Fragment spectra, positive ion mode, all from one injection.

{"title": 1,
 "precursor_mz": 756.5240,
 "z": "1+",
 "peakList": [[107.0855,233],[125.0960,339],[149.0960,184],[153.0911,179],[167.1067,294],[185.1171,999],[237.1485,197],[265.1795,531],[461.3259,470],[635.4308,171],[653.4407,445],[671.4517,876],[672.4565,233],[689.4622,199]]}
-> Tentatively COCC1(O)OC(C2CC(C)C(C3(C)CCC(C4(C)CC(C)C5(OC(CC6CCC(C)C(C(C)C(=O)O)O6)CC(OC)C5C)O4)O3)O2)C(C)CC1C or a related isomer (C41H70O11, [M+NH4]+). Retention 510 s.
Fragment ions: 107.0855 C8H11+; 125.0960 C8H13O+; 149.0960 C10H13O+; 153.0911 C9H13O2+; 167.1067 C10H15O2+; 185.1171 C10H17O3+; 237.1485 C14H21O3+; 265.1795 C16H25O3+; 461.3259 C28H45O5+; 653.4407 C40H61O7+; 671.4517 C40H63O8+ (loss of CH11NO3); 689.4622 C40H65O9+ (loss of CH9NO2)
Candidates for C41H70O11 [M+NH4]+, with the chance of each: COC(=O)C(C)C1OC(CC2CC(OC)C(C)C3(O2)OC(C)(C2CCC(C)(C4OC(C5OC(O)(CO)C(C)CC5C)CC4C)O2)CC3C)CCC1C (in silico), p=0.06; COC1CC(CC2CCC(C)C(C(C)C(=O)O)O2)OC2(OC(C)(C3CCC(C)(C4OC(C5OC(CO)(OC)C(C)CC5C)CC4C)O3)CC2C)C1C, p=0.05; COCC1(O)OC(C2CC(C)C(C3(C)CCC(C4(C)CC(C)C5(OC(CC6CCC(C)C(C(C)C(=O)O)O6)CC(OC)C5C)O4)O3)O2)C(C)CC1C, p=0.04; not listed, p=0.85

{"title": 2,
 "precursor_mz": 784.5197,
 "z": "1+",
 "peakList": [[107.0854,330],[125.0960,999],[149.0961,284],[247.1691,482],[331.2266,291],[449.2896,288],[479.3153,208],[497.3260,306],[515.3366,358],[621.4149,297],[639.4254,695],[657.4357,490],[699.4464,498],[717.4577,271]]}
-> Tentatively COC1CC(CC2CCC(C)C(C(C)C(=O)O)O2)OC2(OC(C)(C3CCC(C)(C4OC(C5OC(O)(COC(C)=O)C(C)CC5C)CC4C)O3)CC2C)C1C or a related isomer (C42H70O12, [M+NH4]+). Retention 510 s.
Fragment ions: 107.0854 C8H11+; 125.0960 C8H13O+; 149.0961 C10H13O+; 247.1691 C16H23O2+; 331.2266 C21H31O3+; 449.2896 C26H41O6+; 621.4149 C39H57O6+; 639.4254 C39H59O7+; 657.4357 C39H61O8+; 699.4464 C41H63O9+ (loss of CH11NO3); 717.4577 C41H65O10+ (loss of CH9NO2)
Candidates for C42H70O12 [M+NH4]+, with the chance of each: COC1CC(CC2CCC(C)C(C(C)C(=O)O)O2)OC2(OC(C)(C3CCC(C)(C4OC(C5OC(O)(COC(C)=O)C(C)CC5C)CC4C)O3)CC2C)C1C, p=0.15; not listed, p=0.85

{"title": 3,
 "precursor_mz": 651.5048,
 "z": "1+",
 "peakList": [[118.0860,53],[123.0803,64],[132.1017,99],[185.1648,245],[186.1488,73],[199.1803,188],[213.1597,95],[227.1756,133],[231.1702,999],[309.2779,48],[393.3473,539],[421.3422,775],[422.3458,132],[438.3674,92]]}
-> Tentative composition C36H67N4O6+. Retention 510 s.
Fragment ions: 118.0860 C5H12NO2+; 123.0803 C8H11O+; 132.1017 C6H14NO2+; 185.1648 C10H21N2O+; 186.1488 C10H20NO2+; 199.1803 C11H23N2O+; 213.1597 C11H21N2O2+; 227.1756 C12H23N2O2+; 231.1702 C11H23N2O3+; 309.2779 C20H37O2+; 393.3473 C24H45N2O2+; 421.3422 C25H45N2O3+

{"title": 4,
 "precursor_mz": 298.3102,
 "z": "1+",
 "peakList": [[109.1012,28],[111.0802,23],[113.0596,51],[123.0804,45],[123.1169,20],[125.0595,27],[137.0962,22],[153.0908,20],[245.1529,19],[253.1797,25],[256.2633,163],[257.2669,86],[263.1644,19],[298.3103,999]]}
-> Likely formula C19H39NO ([M+H]+, ion C19H40NO+). Retention 511 s.

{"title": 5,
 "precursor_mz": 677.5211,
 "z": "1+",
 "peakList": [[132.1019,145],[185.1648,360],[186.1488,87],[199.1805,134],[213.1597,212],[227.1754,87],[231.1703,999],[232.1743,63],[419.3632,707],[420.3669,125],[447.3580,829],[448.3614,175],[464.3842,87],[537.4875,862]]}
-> Formula candidates: C38H69N4O6+ (97% of fragment height). By mass alone: 132.1019 C6H14NO2+. Retention 512 s.

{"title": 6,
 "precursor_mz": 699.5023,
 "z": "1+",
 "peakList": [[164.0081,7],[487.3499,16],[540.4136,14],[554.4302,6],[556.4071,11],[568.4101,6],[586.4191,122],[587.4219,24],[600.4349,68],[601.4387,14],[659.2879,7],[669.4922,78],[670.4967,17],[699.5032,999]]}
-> Tentative composition C38H68N4NaO6+. Retention 513 s.
Fragment ions: 540.4136 C31H55N3NaO3+; 556.4071 C31H55N3NaO4+; 586.4191 C32H57N3NaO5+; 669.4922 C37H66N4NaO5+ (loss of CH2O); 699.5032 C38H68N4NaO6+ (precursor)

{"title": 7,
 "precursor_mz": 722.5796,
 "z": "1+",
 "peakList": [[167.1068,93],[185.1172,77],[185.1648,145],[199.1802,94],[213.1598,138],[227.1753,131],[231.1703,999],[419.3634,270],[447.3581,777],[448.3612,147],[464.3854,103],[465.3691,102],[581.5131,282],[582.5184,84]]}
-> By mass alone: 167.1068 C10H15O2+. Retention 514 s.

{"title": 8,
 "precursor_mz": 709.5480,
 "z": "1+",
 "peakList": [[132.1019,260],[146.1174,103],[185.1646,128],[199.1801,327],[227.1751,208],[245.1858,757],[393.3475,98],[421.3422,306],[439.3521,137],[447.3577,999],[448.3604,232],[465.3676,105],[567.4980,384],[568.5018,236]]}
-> By mass alone: 146.1174 C7H16NO2+, 132.1019 C6H14NO2+. Retention 514 s.

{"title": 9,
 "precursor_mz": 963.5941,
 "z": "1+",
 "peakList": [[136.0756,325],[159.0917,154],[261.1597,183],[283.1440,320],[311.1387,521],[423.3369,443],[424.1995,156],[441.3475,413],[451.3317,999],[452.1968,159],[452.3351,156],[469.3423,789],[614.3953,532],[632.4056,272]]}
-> By mass alone: 159.0917 C10H11N2+, 136.0756 C8H10NO+. Commonly read as 159.0917 (tryptophan immonium), 136.0756 (tyrosine immonium), though other structures fit. Retention 514 s.

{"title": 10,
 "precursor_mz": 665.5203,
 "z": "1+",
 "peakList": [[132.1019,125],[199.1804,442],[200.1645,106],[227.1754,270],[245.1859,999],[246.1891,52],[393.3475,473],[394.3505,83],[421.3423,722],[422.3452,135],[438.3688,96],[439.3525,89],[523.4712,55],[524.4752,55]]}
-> Likely formula C37H68N4O6 ([M+H]+, ion C37H69N4O6+). Retention 515 s.
Fragment ions: 132.1019 C6H14NO2+; 199.1804 C11H23N2O+; 200.1645 C11H22NO2+; 227.1754 C12H23N2O2+; 245.1859 C12H25N2O3+; 393.3475 C24H45N2O2+; 421.3423 C25H45N2O3+; 438.3688 C25H48N3O3+; 439.3525 C25H47N2O4+; 523.4712 C33H63O4+

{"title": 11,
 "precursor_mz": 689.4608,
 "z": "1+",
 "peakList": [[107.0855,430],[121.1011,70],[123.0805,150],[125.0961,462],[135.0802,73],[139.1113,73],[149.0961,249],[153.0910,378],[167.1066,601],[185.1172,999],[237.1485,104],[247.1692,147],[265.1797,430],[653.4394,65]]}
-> Likely formula C40H64O9 ([M+H]+, ion C40H65O9+). Retention 519 s.
Fragment ions: 107.0855 C8H11+; 121.1011 C9H13+; 123.0805 C8H11O+; 125.0961 C8H13O+; 135.0802 C9H11O+; 139.1113 C9H15O+; 149.0961 C10H13O+; 153.0910 C9H13O2+; 167.1066 C10H15O2+; 185.1172 C10H17O3+; 237.1485 C14H21O3+; 247.1692 C16H23O2+; 265.1797 C16H25O3+; 653.4394 C40H61O7+ (loss of 2 H2O)

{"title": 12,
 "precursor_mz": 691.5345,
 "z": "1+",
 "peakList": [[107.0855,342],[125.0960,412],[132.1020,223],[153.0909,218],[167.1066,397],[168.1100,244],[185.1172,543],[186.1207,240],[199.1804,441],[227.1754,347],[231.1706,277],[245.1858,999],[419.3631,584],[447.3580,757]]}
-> By mass alone: 167.1066 C10H15O2+, 153.0909 C9H13O2+, 132.1020 C6H14NO2+, 125.0960 C8H13O+, 107.0855 C8H11+. Retention 520 s.

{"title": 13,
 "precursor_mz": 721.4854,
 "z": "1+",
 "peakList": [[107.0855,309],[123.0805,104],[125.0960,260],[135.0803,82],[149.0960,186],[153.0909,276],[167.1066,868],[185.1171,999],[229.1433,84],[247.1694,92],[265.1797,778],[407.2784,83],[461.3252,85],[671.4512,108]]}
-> Likely formula C41H68O10 ([M+H]+, ion C41H69O10+). Retention 522 s.
Fragment ions: 107.0855 C8H11+; 123.0805 C8H11O+; 125.0960 C8H13O+; 135.0803 C9H11O+; 149.0960 C10H13O+; 153.0909 C9H13O2+; 167.1066 C10H15O2+; 185.1171 C10H17O3+; 229.1433 C12H21O4+; 247.1694 C16H23O2+; 265.1797 C16H25O3+; 407.2784 C24H39O5+; 461.3252 C28H45O5+; 671.4512 C40H63O8+ (loss of CH6O2)
Candidates for C41H68O10 [M+H]+, with the chance of each: COC(=O)C(C)C1OC(CC2CC(OC)C(C)C3(O2)OC(C)(C2CCC(C)(C4OC(C5OC(C=O)C(C)CC5C)CC4C)O2)CC3C)CCC1C (in silico), p=0.10; not listed, p=0.90

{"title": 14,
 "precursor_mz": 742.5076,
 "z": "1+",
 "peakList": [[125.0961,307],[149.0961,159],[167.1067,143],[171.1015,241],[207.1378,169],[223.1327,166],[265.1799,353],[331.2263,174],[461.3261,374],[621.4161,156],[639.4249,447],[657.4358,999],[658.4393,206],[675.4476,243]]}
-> Tentatively Nigericin, COC1CC(CC2CCC(C)C(C(C)C(=O)O)O2)OC2(OC(C)(C3CCC(C)(C4OC(C5OC(O)(CO)C(C)CC5C)CC4C)O3)CC2C)C1C (C40H68O11, [M+NH4]+). Retention 522 s.
Fragment ions: 125.0961 C8H13O+; 149.0961 C10H13O+; 167.1067 C10H15O2+; 171.1015 C9H15O3+; 207.1378 C13H19O2+; 223.1327 C13H19O3+; 265.1799 C16H25O3+; 331.2263 C21H31O3+; 461.3261 C28H45O5+; 639.4249 C39H59O7+; 657.4358 C39H61O8+ (loss of CH11NO3); 675.4476 C39H63O9+ (loss of CH9NO2)
Candidates for C40H68O11 [M+NH4]+, with the chance of each: Nigericin, COC1CC(CC2CCC(C)C(C(C)C(=O)O)O2)OC2(OC(C)(C3CCC(C)(C4OC(C5OC(O)(CO)C(C)CC5C)CC4C)O3)CC2C)C1C, p=0.54; Abierixin, COC1CC(CC(O)CCC(C)C=C(C)C(=O)O)OC2(OC(C)(C3CCC(C)(C4OC(C5OC(O)(CO)C(C)CC5C)CC4C)O3)CC2C)C1C, p=0.14; not listed, p=0.32

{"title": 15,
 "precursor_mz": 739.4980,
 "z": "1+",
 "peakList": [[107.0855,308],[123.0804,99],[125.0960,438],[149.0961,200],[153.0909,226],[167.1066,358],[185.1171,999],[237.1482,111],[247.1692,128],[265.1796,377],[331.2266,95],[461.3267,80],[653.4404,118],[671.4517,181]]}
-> Likely formula C41H70O11 ([M+H]+, ion C41H71O11+). Retention 524 s.
Fragment ions: 107.0855 C8H11+; 123.0804 C8H11O+; 125.0960 C8H13O+; 149.0961 C10H13O+; 153.0909 C9H13O2+; 167.1066 C10H15O2+; 185.1171 C10H17O3+; 237.1482 C14H21O3+; 247.1692 C16H23O2+; 265.1796 C16H25O3+; 331.2266 C21H31O3+; 461.3267 C28H45O5+; 653.4404 C40H61O7+ (loss of CH10O4); 671.4517 C40H63O8+ (loss of CH8O3)
Candidates for C41H70O11 [M+H]+, with the chance of each: COC1CC(CC2CCC(C)C(C(C)C(=O)O)O2)OC2(OC(C)(C3CCC(C)(C4OC(C5OC(CO)(OC)C(C)CC5C)CC4C)O3)CC2C)C1C, p=0.06; COC(=O)C(C)C1OC(CC2CC(OC)C(C)C3(O2)OC(C)(C2CCC(C)(C4OC(C5OC(O)(CO)C(C)CC5C)CC4C)O2)CC3C)CCC1C (in silico), p=0.06; COCC1(O)OC(C2CC(C)C(C3(C)CCC(C4(C)CC(C)C5(OC(CC6CCC(C)C(C(C)C(=O)O)O6)CC(OC)C5C)O4)O3)O2)C(C)CC1C, p=0.06; not listed, p=0.82

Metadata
Instrument: Q Exactive
Sample metadata: run type: pooled QC; method: C18 reversed phase, positive mode DDA, Q Exactive
Title: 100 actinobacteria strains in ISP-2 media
